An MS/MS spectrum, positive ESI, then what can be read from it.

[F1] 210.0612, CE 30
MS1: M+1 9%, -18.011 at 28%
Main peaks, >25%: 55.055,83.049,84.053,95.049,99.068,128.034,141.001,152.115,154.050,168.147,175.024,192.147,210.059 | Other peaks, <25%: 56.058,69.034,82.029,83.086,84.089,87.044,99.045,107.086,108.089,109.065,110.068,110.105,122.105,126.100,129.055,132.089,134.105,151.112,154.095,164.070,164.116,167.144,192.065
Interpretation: Precursor loses H2O + NH3 to 175.024. Retention 3.8 min.

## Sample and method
Sample origin: Arabidopsis thaliana
Acquired on: Thermo Q Exactive HF hybrid Orbitrap
Method: HILIC amide, positive mode
Material: plant tissue
Study: Arabidopsis Nit1 knockout metabolomics
Repository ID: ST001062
